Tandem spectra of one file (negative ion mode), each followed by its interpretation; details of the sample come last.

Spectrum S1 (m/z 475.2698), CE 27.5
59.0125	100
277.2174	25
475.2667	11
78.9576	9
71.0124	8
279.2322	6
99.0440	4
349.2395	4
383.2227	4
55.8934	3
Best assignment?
Ion formula probably C27H39O7-.

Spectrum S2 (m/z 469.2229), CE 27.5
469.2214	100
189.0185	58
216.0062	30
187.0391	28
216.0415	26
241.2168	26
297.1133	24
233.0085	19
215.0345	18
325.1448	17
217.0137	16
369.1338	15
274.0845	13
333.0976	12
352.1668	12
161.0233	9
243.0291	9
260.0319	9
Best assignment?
Ion formula probably C27H33O7-.

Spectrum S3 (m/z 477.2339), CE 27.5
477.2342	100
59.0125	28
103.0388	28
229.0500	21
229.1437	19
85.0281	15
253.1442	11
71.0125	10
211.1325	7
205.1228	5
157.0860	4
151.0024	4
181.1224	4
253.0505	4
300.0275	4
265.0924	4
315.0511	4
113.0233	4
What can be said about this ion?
C22H37O11-; most likely C22H38O11 as [M-H]-. No structure assigned.

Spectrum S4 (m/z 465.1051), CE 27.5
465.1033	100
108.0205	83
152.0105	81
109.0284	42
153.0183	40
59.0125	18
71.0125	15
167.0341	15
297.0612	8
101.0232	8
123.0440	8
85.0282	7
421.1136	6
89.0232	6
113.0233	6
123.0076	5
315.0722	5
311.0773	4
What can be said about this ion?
By mass alone: 108.0205 C4H2N3O-. Candidate ion formulas, none certain: C22H17N4O8- (94% of fragment height).

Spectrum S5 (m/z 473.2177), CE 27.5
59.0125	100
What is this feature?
Ion formula C26H33O8-; adduct and structure open.

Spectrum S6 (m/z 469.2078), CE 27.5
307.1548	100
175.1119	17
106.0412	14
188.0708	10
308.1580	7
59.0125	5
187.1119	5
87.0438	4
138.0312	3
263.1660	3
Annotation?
Neutral losses: C6H10O5 to 307.1548. By mass alone: 106.0412 C5H4N3-.

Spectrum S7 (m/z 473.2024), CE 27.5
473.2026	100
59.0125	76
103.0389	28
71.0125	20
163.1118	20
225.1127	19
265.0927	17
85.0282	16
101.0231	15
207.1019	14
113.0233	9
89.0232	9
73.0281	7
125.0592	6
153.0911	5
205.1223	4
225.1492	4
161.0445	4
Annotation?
C22H33O11-; most likely C22H34O11 as [M-H]-. No structure assigned.

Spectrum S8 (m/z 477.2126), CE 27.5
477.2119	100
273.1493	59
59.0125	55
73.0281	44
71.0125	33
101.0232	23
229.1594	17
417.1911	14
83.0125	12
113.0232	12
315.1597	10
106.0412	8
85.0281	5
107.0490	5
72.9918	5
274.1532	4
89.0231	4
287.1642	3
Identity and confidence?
Neutral losses: C2H4O2 to 417.1911, C6H10O5 to 315.1597. By mass alone: 106.0412 C5H4N3-.

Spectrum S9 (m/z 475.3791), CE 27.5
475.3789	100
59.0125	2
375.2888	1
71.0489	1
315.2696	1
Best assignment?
C30H51O4-; most likely C30H52O4 as [M-H]-. No structure assigned.

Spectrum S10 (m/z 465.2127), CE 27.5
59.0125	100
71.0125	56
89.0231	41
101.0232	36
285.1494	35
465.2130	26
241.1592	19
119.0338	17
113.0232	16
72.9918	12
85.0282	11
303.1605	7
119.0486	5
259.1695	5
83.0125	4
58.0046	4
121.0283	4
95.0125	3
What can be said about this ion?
Ion formula C24H33O9-; adduct and structure open.

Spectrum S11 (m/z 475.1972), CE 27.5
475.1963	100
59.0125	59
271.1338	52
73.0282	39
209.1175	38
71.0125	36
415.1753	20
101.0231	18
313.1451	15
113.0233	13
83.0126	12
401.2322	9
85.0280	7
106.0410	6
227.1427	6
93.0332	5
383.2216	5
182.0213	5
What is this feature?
Neutral losses: C6H10O5 to 313.1451. By mass alone: 106.0410 C5H4N3-.

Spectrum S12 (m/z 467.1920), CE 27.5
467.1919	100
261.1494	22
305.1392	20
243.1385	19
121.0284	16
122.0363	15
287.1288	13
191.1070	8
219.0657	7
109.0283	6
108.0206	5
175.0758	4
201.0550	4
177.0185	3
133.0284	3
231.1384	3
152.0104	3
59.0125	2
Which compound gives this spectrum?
Neutral losses: C6H10O5 to 305.1392, C6H12O6 to 287.1288. By mass alone: 122.0363 C5H4N3O-, 108.0206 C4H2N3O-.

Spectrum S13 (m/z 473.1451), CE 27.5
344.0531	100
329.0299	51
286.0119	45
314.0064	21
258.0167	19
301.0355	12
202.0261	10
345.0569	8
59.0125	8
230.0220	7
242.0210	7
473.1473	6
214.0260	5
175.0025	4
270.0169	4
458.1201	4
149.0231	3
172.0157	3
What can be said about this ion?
C24H25O10-; most likely C24H26O10 as [M-H]-. No structure assigned.
Assigned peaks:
301.0355: C15H9O7- (loss of C9H16O3)
329.0299: C16H9O8- (loss of C8H16O2)
473.1473: precursor

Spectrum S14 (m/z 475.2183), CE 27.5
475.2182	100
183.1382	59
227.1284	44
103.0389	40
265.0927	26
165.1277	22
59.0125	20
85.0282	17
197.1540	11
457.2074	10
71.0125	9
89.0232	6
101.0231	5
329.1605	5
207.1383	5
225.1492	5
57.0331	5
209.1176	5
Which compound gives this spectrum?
Ion formula probably C22H35O11-. The call may need more than this one scan.

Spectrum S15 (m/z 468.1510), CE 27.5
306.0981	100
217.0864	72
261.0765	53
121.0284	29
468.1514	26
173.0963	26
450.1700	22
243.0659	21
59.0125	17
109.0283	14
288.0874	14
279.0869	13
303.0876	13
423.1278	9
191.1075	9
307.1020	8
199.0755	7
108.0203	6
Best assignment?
Neutral losses: C6H10O5 to 306.0981, C6H12O6 to 288.0874. By mass alone: 108.0203 C4H2N3O-.

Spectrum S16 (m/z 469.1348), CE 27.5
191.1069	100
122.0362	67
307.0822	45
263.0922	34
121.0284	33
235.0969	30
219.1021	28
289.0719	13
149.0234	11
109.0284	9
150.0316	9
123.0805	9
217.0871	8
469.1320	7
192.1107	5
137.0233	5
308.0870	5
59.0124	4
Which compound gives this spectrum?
Neutral losses: C6H10O5 to 307.0822, C6H12O6 to 289.0719. By mass alone: 150.0316 C6H4N3O2-, 122.0362 C5H4N3O-.

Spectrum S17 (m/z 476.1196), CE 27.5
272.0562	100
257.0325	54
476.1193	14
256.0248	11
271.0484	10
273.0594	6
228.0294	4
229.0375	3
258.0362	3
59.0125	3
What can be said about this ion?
Ion formula probably C24H19FN5O3S-.
Assigned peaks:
256.0248: C14H7FNOS-
257.0325: C14H8FNOS-•
271.0484: C15H10FNOS-•
272.0562: C15H11FNOS-
476.1193: precursor

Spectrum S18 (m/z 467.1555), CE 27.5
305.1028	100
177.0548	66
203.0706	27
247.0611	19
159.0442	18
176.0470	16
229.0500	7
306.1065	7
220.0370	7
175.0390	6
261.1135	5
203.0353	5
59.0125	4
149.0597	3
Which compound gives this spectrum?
C22H27O11-; most likely C22H28O11 as [M-H]-. No structure assigned.

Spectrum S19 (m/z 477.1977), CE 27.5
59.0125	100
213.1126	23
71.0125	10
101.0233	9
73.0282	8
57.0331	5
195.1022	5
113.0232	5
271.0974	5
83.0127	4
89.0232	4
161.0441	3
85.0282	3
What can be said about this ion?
Ion formula probably C21H33O12-. The call may need more than this one scan.

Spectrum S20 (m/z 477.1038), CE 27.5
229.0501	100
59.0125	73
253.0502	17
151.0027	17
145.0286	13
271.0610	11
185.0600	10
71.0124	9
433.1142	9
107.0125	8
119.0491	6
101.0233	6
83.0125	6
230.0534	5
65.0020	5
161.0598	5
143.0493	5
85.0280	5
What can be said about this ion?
C22H21O12-; most likely C22H22O12 as [M-H]-. No structure assigned.
Assigned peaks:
229.0501: C13H9O4-
253.0502: C15H9O4-
271.0610: C15H11O5-
433.1142: C21H21O10- (loss of CO2)

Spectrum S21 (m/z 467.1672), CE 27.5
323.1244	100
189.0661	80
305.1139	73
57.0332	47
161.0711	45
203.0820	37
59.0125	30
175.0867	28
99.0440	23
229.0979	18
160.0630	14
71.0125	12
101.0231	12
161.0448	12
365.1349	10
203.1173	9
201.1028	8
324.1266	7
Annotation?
Neutral losses: C6H10O5 to 305.1139. By mass alone: 160.0630 C7H6N5-.

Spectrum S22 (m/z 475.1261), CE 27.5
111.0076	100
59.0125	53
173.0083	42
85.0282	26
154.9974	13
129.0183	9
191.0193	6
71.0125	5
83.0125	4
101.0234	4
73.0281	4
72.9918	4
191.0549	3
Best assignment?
Candidate ion formulas, none certain: C24H19N4O7- (88% of fragment height).

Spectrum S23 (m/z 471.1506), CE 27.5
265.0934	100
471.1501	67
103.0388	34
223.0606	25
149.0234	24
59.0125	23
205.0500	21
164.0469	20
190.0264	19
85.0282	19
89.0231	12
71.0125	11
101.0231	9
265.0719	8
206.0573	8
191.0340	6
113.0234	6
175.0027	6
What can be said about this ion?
Ion formula C21H27O12-; adduct and structure open.

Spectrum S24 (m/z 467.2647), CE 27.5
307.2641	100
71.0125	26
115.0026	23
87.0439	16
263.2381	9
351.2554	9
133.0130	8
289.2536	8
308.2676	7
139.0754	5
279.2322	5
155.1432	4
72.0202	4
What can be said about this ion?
Ion formula probably C25H39O8-.
Assigned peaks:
263.2381: C18H31O-
289.2536: C20H33O- (loss of C5H6O7)
307.2641: C20H35O2- (loss of C5H4O6)
351.2554: C21H35O4- (loss of C4H4O4)

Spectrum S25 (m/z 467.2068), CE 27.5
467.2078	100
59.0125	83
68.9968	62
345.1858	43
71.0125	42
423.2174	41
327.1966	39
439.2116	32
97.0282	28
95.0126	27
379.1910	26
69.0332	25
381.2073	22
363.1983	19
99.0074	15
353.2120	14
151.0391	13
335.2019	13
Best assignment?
Ion formula probably C27H31O7-.

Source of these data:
Source given for the study: Citrus trifoliata
Acquired on: Q Exactive
Data set: Reference metabolome of Citrus trifoliata, several tissues, redundant spectra removed
